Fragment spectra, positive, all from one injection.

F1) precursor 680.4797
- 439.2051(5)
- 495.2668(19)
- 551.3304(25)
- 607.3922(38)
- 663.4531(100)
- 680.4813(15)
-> Likely Tris(2,4-di-tert-butylphenyl)phosphate, CC(C)(C)c1ccc(OP(=O)(Oc2ccc(C(C)(C)C)cc2C(C)(C)C)Oc2ccc(C(C)(C)C)cc2C(C)(C)C)c(C(C)(C)C)c1 (C42H63O4P, [M+NH4]+). Likely class: Organic phosphoric acids and derivatives. Elutes at 454 s.
Annotated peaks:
  680.4813 = C42H67NO4P+ (precursor)
  663.4531 = C42H64O4P+
  607.3922 = C38H56O4P+
  551.3304 = C34H48O4P+
  495.2668 = C30H40O4P+
  439.2051 = C26H32O4P+
Candidates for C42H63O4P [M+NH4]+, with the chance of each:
  Tris(2,4-di-tert-butylphenyl)phosphate, CC(C)(C)c1ccc(OP(=O)(Oc2ccc(C(C)(C)C)cc2C(C)(C)C)Oc2ccc(C(C)(C)C)cc2C(C)(C)C)c(C(C)(C)C)c1, p=73%
  tris(3,5-ditert-butylphenyl) phosphate, CC(C)(C)c1cc(OP(=O)(Oc2cc(C(C)(C)C)cc(C(C)(C)C)c2)Oc2cc(C(C)(C)C)cc(C(C)(C)C)c2)cc(C(C)(C)C)c1, p=4%
  something else, p=23%

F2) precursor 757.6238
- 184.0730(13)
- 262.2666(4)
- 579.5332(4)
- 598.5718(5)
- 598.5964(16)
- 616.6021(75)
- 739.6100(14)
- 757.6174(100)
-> Ion formula probably C43H86N2O6P+. A better scan would help confirm this. Elutes at 455 s.
Annotated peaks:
  757.6174 = C43H86N2O6P+ (precursor)
  739.6100 = C43H84N2O5P+
  616.6021 = C41H78NO2+
  598.5964 = C41H76NO+
  184.0730 = C5H15NO4P+

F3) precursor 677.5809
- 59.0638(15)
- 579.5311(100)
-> Ion formula C41H77N2O5+; adduct and structure open. This ion alone may not settle the call. Elutes at 458 s.

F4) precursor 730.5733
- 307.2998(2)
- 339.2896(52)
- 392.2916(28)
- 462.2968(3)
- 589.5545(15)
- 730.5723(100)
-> Tentatively the lipid PE O-36:2 (C41H80NO7P, [M+H]+). Elutes at 459 s.
Annotated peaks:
  730.5723 = C41H81NO7P+ (precursor)
  589.5545 = C39H73O3+
  462.2968 = C23H45NO6P+
  392.2916 = C20H43NO4P+
  339.2896 = C21H39O3+
  307.2998 = C21H39O+

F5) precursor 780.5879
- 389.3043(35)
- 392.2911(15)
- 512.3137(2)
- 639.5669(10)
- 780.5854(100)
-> Tentatively the lipid PE O-40:5 (C45H82NO7P, [M+H]+). Elutes at 459 s.
Annotated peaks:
  780.5854 = C45H83NO7P+ (precursor)
  512.3137 = C27H47NO6P+
  392.2911 = C20H43NO4P+
  389.3043 = C25H41O3+

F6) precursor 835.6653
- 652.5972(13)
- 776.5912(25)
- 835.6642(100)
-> Lipid SM 42:2;O2 (C47H93N2O6P, [M+Na]+); chains and positions are not fixed. Elutes at 462 s.
Annotated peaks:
  835.6642 = C47H93N2NaO6P+ (precursor)
  776.5912 = C44H84NNaO6P+

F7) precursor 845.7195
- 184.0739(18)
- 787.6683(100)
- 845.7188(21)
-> Ion formula probably C48H97N2O9+. This ion alone may not settle the call. Elutes at 462 s.
Annotated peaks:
  845.7188 = C48H97N2O9+ (precursor)
  787.6683 = C46H91O9+
  184.0739 = C9H12O4+•

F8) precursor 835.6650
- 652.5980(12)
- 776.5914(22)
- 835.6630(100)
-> Lipid SM 42:2;O2 (C47H93N2O6P, [M+Na]+); chains and positions are not fixed. Elutes at 472 s.
Annotated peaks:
  835.6630 = C47H93N2NaO6P+ (precursor)
  776.5914 = C44H84NNaO6P+

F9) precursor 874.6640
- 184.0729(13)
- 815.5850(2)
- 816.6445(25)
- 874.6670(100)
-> Ion formula probably C52H93NO7P+. Elutes at 473 s.
Annotated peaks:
  874.6670 = C52H93NO7P+ (precursor)
  816.6445 = C50H89O6P+•
  184.0729 = C5H15NO4P+

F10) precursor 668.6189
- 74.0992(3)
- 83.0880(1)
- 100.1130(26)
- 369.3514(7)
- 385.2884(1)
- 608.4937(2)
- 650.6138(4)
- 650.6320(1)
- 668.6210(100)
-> Ion formula probably C41H82NO5+. A better scan would help confirm this. Elutes at 474 s.
Annotated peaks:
  668.6210 = C41H82NO5+ (precursor)
  100.1130 = C6H14N+

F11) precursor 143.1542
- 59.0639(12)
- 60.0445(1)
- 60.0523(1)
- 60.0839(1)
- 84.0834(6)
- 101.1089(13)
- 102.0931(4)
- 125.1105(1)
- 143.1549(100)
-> Ion formula probably C8H19N2+. A better scan would help confirm this. Elutes at 476 s.

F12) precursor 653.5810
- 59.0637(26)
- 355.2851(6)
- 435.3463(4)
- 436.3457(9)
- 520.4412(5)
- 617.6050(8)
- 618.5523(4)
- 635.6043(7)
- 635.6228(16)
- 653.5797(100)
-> Ion formula probably C39H77N2O5+. A better scan would help confirm this. Elutes at 477 s.

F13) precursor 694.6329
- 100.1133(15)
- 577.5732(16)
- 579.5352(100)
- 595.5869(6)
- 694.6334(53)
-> Ion formula probably C43H84NO5+. Elutes at 477 s.
Annotated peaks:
  694.6334 = C43H84NO5+ (precursor)
  579.5352 = C37H71O4+
  577.5732 = C42H73+

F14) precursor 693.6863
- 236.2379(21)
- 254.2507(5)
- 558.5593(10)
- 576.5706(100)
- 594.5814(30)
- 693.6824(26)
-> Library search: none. Tentative formulas, best first: C44H89N2O3+ (score 0.67, explains 73%). If right, neutral C44H88N2O3, [M+H]+. If C44H89N2O3+: fragment formulas: 594.5814 C38H76NO3+, 576.5706 C38H74NO2+, 236.2379 C16H30N+. Elutes at 479 s.

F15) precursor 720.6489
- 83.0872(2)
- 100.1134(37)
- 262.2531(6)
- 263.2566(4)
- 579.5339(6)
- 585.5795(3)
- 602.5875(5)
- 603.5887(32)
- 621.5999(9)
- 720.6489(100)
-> C45H86NO5+; most likely C45H85NO5 as [M+H]+. No structure assigned. Elutes at 483 s.
Annotated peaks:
  720.6489 = C45H86NO5+ (precursor)
  621.5999 = C44H77O+
  603.5887 = C44H75+
  602.5875 = C40H76NO2+
  585.5795 = C37H77O4+
  579.5339 = C37H71O4+
  262.2531 = C18H32N+
Candidates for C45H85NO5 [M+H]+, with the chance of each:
  CCCCCCCCC=CCCCCCCCC(=O)OCC(COCCN(CC)CC)OC(=O)CCCCCCCC=CCCCCCCCC, p=25%
  something else, p=75%

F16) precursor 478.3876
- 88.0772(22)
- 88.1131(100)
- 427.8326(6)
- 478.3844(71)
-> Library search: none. Tentative formulas, best first: C29H52NO4+ (score 0.43, explains 40%). Low-mass fragments fit 88.1131 C5H14N+. Elutes at 486 s.

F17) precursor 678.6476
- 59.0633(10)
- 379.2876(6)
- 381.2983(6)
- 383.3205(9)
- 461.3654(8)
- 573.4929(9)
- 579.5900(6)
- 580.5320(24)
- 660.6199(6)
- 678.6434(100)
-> Likely inorganic or metal-containing ion. A better scan would help confirm this. Elutes at 487 s.

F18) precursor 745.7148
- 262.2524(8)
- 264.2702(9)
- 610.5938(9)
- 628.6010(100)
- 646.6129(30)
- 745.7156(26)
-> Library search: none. Tentative formulas, best first: C48H93N2O3+ (score 0.41, explains 83%). Elutes at 487 s.

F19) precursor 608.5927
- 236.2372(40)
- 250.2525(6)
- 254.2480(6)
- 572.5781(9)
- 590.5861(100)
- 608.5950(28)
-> Tentatively the lipid Cer 39:1;O2 (C39H77NO3, [M+H]+). Elutes at 494 s.
Annotated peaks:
  608.5950 = C39H78NO3+ (precursor)
  590.5861 = C39H76NO2+
  572.5781 = C39H74NO+
  254.2480 = C16H32NO+
  250.2525 = C17H32N+
  236.2372 = C16H30N+

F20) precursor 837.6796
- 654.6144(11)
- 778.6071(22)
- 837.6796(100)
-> Probably SM 42:1;O2, C47H95N2O6P, as [M+Na]+. Elutes at 495 s.
Annotated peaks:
  837.6796 = C47H95N2NaO6P+ (precursor)
  778.6071 = C44H86NNaO6P+

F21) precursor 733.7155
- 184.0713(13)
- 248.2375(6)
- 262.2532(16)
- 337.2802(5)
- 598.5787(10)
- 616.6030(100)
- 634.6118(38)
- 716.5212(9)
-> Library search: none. Tentative formulas, best first: C47H93N2O3+ (score 0.20, explains 57%). Elutes at 502 s.

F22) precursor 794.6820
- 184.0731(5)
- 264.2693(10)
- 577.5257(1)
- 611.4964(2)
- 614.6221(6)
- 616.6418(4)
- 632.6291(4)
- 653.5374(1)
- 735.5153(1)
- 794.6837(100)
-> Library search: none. No confident formula. Losses from the precursor: C6H10O5 to 632.6291, C6H12O6 to 614.6221. Elutes at 503 s.

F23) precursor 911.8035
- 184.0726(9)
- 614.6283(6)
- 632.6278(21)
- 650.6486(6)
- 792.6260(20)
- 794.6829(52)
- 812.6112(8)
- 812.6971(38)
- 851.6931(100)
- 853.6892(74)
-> Ion formula probably C54H107N2O8+. Elutes at 503 s.

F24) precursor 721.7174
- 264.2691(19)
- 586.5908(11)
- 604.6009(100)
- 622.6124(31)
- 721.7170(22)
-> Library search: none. Tentative formulas, best first: C46H93N2O3+ (score 0.36, explains 87%). Elutes at 505 s.

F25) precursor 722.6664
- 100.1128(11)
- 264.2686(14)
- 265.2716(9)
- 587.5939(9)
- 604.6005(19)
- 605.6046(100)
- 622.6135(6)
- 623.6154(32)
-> Ion formula probably C45H88NO5+. Elutes at 506 s.
Annotated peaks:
  623.6154 = C44H79O+
  622.6135 = C40H80NO3+
  605.6046 = C44H77+
  604.6005 = C40H78NO2+
  264.2686 = C18H34N+
  100.1128 = C6H14N+

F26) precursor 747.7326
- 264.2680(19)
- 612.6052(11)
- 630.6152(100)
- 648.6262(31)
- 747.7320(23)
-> Tentatively the lipid Cer 48:3;O2 (C48H91NO3, [M+NH4]+). Elutes at 506 s.
Annotated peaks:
  747.7320 = C48H95N2O3+ (precursor)
  648.6262 = C42H82NO3+
  630.6152 = C42H80NO2+
  264.2680 = C18H34N+

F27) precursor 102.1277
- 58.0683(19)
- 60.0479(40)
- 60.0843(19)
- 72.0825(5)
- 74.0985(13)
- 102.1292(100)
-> Ion formula probably C6H16N+. Elutes at 506 s.

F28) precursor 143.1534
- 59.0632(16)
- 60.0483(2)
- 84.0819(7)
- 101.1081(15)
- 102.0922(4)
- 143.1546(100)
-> C8H19N2+; most likely C8H18N2 as [M+H]+. No structure assigned. Elutes at 507 s.

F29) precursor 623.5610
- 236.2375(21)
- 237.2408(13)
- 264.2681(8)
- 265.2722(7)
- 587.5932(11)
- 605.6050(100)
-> Ion formula C39H75O5+; adduct and structure open. Much of the strong signal is not assigned to this ion. Elutes at 507 s.

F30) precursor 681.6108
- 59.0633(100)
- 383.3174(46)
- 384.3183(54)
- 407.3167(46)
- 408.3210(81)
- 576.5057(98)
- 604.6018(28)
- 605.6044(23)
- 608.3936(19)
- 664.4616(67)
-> Ion formula probably C41H81N2O5+. This ion alone may not settle the call. Elutes at 508 s.

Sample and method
Sample origin: Homo sapiens
Method: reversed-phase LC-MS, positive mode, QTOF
Treatment: rest
Clinical group: healthy control
Material: plasma
Data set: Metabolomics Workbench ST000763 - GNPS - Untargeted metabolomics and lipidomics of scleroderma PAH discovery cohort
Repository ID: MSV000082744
